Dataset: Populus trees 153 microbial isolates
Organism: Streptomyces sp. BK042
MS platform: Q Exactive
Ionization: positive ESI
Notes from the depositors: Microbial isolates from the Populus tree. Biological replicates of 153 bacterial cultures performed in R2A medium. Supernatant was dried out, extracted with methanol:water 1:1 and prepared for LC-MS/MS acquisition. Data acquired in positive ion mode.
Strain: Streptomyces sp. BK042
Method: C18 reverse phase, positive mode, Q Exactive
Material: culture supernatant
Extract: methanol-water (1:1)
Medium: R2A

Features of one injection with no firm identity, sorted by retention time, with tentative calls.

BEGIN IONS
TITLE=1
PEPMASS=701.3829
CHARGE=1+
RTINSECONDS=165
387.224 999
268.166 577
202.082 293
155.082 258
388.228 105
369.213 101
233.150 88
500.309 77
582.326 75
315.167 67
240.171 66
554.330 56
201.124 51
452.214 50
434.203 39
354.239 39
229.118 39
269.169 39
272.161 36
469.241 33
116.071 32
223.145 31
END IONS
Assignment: Small ions: 155.082 C7H11N2O2+. Tentative formulas, best first: C39H50FN6O5+, score 0.26.

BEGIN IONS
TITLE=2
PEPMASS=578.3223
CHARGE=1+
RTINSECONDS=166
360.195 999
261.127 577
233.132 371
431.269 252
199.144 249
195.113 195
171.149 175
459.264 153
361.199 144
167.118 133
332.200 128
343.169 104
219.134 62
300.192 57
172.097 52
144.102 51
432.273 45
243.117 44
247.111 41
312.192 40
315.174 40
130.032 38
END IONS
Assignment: Small ions: 172.097 C8H14NO3+, 171.149 C9H19N2O+, 167.118 C9H15N2O+, 144.102 C7H14NO2+. Tentative formulas, best first: C33H44N3O6+, score 0.27.

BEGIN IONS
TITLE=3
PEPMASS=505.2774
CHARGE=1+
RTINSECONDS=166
461.287 999 C23H37N6O4+ (CO2 lost)
175.119 446 C6H15N4O2+
259.181 249 C16H23N2O+
462.290 173
287.175 96 C17H23N2O2+
444.260 74 C23H34N5O4+ (CH3NO2 lost)
158.092 69 C6H12N3O2+
146.096 65 C10H12N+
400.235 62 C21H30N5O3+
331.177 57 C17H23N4O3+
322.188 47 C15H24N5O3+
418.245 47 C21H32N5O4+ (C3H5NO2 lost)
233.165 41 C14H21N2O+
305.161 34
261.160 27
120.081 26
116.071 26
260.184 25
112.112 23
112.087 20
176.122 16
201.135 13
END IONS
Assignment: Likely formula C24H36N6O6 ([M+H]+, ion C24H37N6O6+).

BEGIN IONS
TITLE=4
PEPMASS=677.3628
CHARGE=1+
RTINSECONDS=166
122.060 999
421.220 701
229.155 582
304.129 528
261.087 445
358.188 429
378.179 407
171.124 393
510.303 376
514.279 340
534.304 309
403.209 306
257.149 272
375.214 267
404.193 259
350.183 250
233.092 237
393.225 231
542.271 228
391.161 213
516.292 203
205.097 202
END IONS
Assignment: Small ions: 171.124 C7H15N4O+, 122.060 C7H8NO+. Tentative formulas, best first: C31H49N8O9+, score 0.09.

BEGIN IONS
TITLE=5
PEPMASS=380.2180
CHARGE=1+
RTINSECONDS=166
187.144 999 C9H19N2O2+
215.139 135 C10H19N2O3+
154.990 102
226.053 86
120.081 66 C8H10N+
113.964 59
265.119 57 C13H17N2O4+
171.077 51 C7H11N2O3+
267.079 50
187.108 49 C8H15N2O3+
101.071 48 C4H9N2O+
188.148 45
166.087 45 C9H12NO2+
183.149 43 C10H19N2O+
185.165 33
221.129 33
219.113 31
142.123 24
362.172 22
317.171 21
130.086 21
116.071 20
END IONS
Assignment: Likely formula C19H29N3O5 ([M+H]+, ion C19H30N3O5+).
Ranked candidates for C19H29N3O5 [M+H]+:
  Thr-Ile-Phe, CCC(C)C(NC(=O)C(N)C(C)O)C(=O)NC(Cc1ccccc1)C(=O)O (9%)
  Thr-Leu-Phe, CC(C)CC(NC(=O)C(N)C(C)O)C(=O)NC(Cc1ccccc1)C(=O)O (9%)
  Leu-Thr-Phe, CC(C)CC(N)C(=O)NC(C(=O)NC(Cc1ccccc1)C(=O)O)C(C)O (3%)
  none of these (79%)

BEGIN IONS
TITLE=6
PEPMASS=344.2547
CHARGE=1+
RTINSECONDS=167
185.165 999 C10H21N2O+
213.160 310 C11H21N2O2+
245.186 136 C12H25N2O3+ (C5H9NO lost)
186.168 46
132.102 41 C6H14NO2+
231.170 28
214.163 23
183.149 20
199.181 20
185.129 19
120.081 17
116.071 17
184.153 16
128.107 11
282.097 10
END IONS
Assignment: Tentatively Ile-Val-Leu, CCC(C)C(N)C(=O)NC(C(=O)NC(CC(C)C)C(=O)O)C(C)C or a related isomer (C17H33N3O4, [M+H]+). Class: Polypeptides.

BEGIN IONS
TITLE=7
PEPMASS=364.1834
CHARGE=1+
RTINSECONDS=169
364.185 999 C16H27N3NaO5+ (precursor)
251.100 278 C10H16N2NaO4+
154.084 158 C6H13NNaO2+
233.090 104 C10H14N2NaO3+
274.116 49 C12H17N3NaO3+ (C4H10O2 lost)
185.165 43 C10H21N2O+
101.060 39 C5H9O2+
145.050 37 C6H9O4+
115.075 37 C6H11O2+
120.081 36 C8H10N+
169.086 32 C9H13O3+
186.168 29
205.095 28 C9H14N2NaO2+
130.086 27 C6H12NO2+
302.160 23
109.065 21 C7H9O+
111.044 20 C6H7O2+
171.149 18 C9H19N2O+
323.092 15
265.117 15 C11H18N2NaO4+ (C5H9NO lost)
123.080 14 C8H11O+
252.104 14
END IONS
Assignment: Ion formula probably C16H27N3NaO5+. This scan alone may not settle the call.

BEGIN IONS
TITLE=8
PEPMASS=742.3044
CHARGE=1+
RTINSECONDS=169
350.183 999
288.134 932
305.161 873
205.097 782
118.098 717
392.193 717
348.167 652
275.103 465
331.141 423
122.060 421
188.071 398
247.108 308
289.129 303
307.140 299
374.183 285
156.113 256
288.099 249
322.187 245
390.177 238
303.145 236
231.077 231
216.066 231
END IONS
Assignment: Small ions: 156.113 C7H14N3O+, 122.060 C7H8NO+, 118.098 C4H12N3O+. Tentative formulas, best first: C34H44N7O12+, score 0.12.

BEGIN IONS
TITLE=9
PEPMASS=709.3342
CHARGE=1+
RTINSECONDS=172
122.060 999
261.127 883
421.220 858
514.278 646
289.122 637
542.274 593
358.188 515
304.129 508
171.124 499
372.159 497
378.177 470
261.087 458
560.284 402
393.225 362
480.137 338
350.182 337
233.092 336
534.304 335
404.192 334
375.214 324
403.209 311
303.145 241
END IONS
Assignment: Small ions: 171.124 C7H15N4O+, 122.060 C7H8NO+.

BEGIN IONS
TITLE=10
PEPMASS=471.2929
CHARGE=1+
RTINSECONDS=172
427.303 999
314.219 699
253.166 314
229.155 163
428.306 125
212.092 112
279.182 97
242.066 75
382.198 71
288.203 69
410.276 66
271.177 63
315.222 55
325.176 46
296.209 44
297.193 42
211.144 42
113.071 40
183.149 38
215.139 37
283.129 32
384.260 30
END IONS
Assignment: Mass differences fit CO2 to 427.303.

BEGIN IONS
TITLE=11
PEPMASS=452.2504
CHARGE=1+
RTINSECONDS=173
234.124 999 C12H16N3O2+
249.171 885 C13H21N4O+
277.166 401 C14H21N4O2+
295.177 382 C14H23N4O3+
408.261 127 C20H34N5O4+ (CO2 lost)
110.071 104 C5H8N3+
347.208 76 C18H27N4O3+
235.127 62
136.087 60 C7H10N3+
269.161 58 C12H21N4O3+
250.175 57
164.082 44 C8H10N3O+
112.112 31
278.170 29
296.180 27
390.250 22
409.264 18
188.071 18
182.092 17
204.150 15
190.134 15
231.161 15
END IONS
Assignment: Ion formula probably C21H34N5O6+.

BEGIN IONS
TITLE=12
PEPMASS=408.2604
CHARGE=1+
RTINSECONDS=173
234.124 999 C12H16N3O2+
249.171 872 C13H21N4O+
277.166 423 C14H21N4O2+
295.177 350 C14H23N4O3+
320.124 210
380.182 185
292.129 180 C14H18N3O4+
408.261 176 C20H34N5O4+ (precursor)
120.081 147 C8H10N+
110.071 121 C5H8N3+
323.196 119 C17H27N2O4+ (C3H7N3 lost)
130.087 89 C6H12NO2+
132.102 83 C6H14NO2+
215.139 77 C10H19N2O3+
324.200 72
166.086 71 C9H12NO2+
347.208 63 C18H27N4O3+ (C2H7NO lost)
372.166 61
231.112 56 C13H15N2O2+
250.175 56
265.155 55 C14H21N2O3+
136.087 55 C7H10N3+
END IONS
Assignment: Likely formula C20H33N5O4 ([M+H]+, ion C20H34N5O4+).

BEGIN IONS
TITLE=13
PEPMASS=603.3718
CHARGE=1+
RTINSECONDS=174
243.134 999 C11H19N2O4+
201.123 821 C9H17N2O3+
361.245 372 C16H33N4O5+
161.129 86 C7H17N2O2+
443.250 74 C20H35N4O7+
401.240 65 C18H33N4O6+
229.119 52 C10H17N2O4+
183.113 49 C9H15N2O2+
244.138 49
165.102 42 C9H13N2O+
144.102 42 C7H14NO2+
283.129 35
362.248 32
202.127 32
445.193 32
313.139 28
211.144 28
245.076 27
344.182 26
154.086 24
102.091 23
427.183 22
END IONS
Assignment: Likely CC(=O)NCCCCCN(O)C(=O)CCC(=O)NCCCCCN(O)C(=O)CCC(=O)NCCCCCN(O)C(C)=O or a close isomer (C27H50N6O9, [M+H]+). Class: Fatty Acyls.
Ranked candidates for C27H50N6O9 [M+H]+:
  CC(=O)NCCCCCN(O)C(=O)CCC(=O)NCCCCCN(O)C(=O)CCC(=O)NCCCCCN(O)C(C)=O (19%)
  none of these (81%)

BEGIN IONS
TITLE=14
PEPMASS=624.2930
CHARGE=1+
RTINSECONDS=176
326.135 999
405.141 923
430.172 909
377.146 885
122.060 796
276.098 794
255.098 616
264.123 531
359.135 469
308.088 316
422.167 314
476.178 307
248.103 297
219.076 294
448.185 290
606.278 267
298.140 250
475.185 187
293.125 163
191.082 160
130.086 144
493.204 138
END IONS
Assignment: Small ions: 130.086 C6H12NO2+, 122.060 C7H8NO+.

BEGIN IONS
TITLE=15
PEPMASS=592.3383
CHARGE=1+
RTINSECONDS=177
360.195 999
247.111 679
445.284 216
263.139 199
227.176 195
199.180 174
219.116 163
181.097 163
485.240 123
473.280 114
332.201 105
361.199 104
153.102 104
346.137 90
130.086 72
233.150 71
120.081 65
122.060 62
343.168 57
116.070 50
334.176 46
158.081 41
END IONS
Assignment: Small ions: 153.102 C8H13N2O+, 130.086 C6H12NO2+, 122.060 C7H8NO+, 120.081 C8H10N+. Tentative formulas, best first: C34H46N3O6+, score 0.32.

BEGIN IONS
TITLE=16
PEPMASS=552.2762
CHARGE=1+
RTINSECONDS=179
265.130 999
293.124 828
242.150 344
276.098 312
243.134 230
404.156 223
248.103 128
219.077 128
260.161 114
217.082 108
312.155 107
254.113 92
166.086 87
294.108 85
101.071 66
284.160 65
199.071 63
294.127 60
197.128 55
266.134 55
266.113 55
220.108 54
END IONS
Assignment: Small ions: 101.071 C4H9N2O+.

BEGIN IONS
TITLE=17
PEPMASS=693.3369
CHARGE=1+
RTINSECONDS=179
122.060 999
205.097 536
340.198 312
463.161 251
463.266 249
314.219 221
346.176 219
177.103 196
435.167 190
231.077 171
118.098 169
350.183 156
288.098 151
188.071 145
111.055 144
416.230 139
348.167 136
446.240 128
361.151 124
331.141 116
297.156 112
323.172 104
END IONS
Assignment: Small ions: 122.060 C7H8NO+, 118.098 C4H12N3O+, 111.055 C5H7N2O+.

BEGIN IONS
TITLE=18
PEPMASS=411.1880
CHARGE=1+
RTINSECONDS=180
294.145 999 C14H20N3O4+
266.150 439 C13H20N3O3+
181.097 226 C9H13N2O2+
322.140 220 C15H20N3O5+ (C3H7NO2 lost)
120.081 214 C8H10N+
116.071 135 C5H10NO2+
199.108 134 C9H15N2O3+
267.150 128 C17H19N2O+
295.148 83
268.153 55
238.155 40 C12H20N3O2+
153.102 36
233.165 32
121.084 31
203.103 31
249.124 19
117.074 19
125.108 18
210.087 17
129.102 16
225.121 14
248.128 14
END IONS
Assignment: Ion formula probably C18H27N4O7+.

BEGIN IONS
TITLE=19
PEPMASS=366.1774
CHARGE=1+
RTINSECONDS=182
136.062 999 C5H6N5+
366.178 153 C16H24N5O5+ (precursor)
111.044 145 C6H7O2+
137.065 29
173.129 19
129.055 18
101.060 18
231.123 16
120.081 11
282.120 11
END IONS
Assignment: Likely formula C16H23N5O5 ([M+H]+, ion C16H24N5O5+).

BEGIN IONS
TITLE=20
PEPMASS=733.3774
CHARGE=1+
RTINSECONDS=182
245.113 999 C10H17N2O5+
376.187 888 C19H26N3O5+
247.144 699 C14H19N2O2+
219.149 476 C13H19N2O+
120.081 196 C8H10N+
197.129 97 C10H17N2O2+
215.139 66 C10H19N2O3+
461.276 65
377.190 59
358.198 49 C16H28N3O6+
489.271 49
246.117 44
229.119 41
243.134 40 C11H19N2O4+
348.192 34
248.148 33
342.203 27
220.153 26
390.203 24
211.144 19
443.265 17
358.176 16
END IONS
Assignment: Likely formula C35H52N6O11 ([M+H]+, ion C35H53N6O11+). Class: Carboxylic acids and derivatives.

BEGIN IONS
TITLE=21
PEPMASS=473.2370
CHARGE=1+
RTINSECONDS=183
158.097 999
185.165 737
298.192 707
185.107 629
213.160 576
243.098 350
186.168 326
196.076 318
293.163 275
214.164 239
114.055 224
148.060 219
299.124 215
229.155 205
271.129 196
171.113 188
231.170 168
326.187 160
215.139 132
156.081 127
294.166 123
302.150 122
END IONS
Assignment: Small ions: 171.113 C8H15N2O2+, 158.097 C11H12N+, 156.081 C11H10N+, 114.055 C5H8NO2+.

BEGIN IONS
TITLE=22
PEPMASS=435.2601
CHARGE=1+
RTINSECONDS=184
225.123 999 C11H17N2O3+
223.144 783 C12H19N2O2+
167.154 621 C10H19N2+
195.149 476 C11H19N2O+
185.165 162 C10H21N2O+
128.071 145 C6H10NO2+
224.148 61
226.127 61
120.081 56 C8H10N+
166.086 53 C9H12NO2+
213.124 46 C10H17N2O3+
213.160 43 C11H21N2O2+
168.158 39
223.108 38
261.135 36
320.197 29
435.258 26 C22H35N4O5+ (precursor)
196.153 25
338.207 16
170.060 14
116.071 14
197.092 13
END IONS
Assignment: Likely formula C22H34N4O5 ([M+H]+, ion C22H35N4O5+).
